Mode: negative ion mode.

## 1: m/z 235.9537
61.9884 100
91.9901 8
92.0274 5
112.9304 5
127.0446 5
Candidate ion formulas, none certain: C5H3ClN3O4S- 0.13. Retention 21.5 min. CE 53.

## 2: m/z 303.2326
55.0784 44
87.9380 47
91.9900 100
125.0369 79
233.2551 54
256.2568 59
Best ion formula, uncertain: C20H31O2-. Much of the strong signal is not assigned to this ion. Retention 22.8 min. CE 53.

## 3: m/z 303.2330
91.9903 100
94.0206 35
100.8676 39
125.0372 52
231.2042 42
Best ion formula, uncertain: C20H31O2-. Much of the strong signal is not assigned to this ion. Retention 23.3 min. CE 53.

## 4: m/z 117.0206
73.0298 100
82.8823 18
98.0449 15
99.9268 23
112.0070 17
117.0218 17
Precursor loses CO2 to 73.0298. Fragments with one fitting formula: 73.0298 C3H5O2-. Retention 23.9 min. CE 53.

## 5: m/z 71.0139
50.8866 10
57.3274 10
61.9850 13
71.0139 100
Best ion formula, uncertain: C3H3O2-. Another ion of the same compound would help confirm this. Retention 24.2 min. CE 53.

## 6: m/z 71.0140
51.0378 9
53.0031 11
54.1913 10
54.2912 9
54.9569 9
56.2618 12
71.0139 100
Best ion formula, uncertain: C3H3O2-. Retention 24.8 min. CE 53.

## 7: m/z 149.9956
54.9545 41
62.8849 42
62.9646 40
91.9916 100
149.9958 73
Reads as inorganic or metal-containing ion. (p = 0.65). Retention 25.9 min. CE 53.

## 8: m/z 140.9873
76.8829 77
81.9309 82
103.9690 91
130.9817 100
Reads as inorganic or metal-containing ion. (p = 0.65). Retention 26.7 min. CE 53.

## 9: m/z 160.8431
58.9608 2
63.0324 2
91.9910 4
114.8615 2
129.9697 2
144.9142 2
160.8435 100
Reads as inorganic or metal-containing ion. (p = 0.65). Retention 27.3 min. CE 53.

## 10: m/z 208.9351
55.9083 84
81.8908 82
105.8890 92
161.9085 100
Reads as inorganic or metal-containing ion. (p = 0.65). Retention 28.3 min. CE 53.

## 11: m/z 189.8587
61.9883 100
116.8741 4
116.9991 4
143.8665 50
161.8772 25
Reads as inorganic or metal-containing ion. A better scan would help confirm this. (p = 0.78). Retention 30.0 min. CE 53.

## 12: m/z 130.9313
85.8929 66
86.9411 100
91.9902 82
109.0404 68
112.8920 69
Reads as inorganic or metal-containing ion. (p = 0.65) The spectrum may be mixed. Retention 31.5 min. CE 53.

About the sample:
Mass spectrometer: Thermo Q Exactive Orbitrap
Study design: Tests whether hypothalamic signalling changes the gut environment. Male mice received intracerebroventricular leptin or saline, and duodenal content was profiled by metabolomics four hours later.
Sample metadata: run type: pooled QC; sample source: Quality Control; material: Duodenum; treatment group: Quality Control
Title: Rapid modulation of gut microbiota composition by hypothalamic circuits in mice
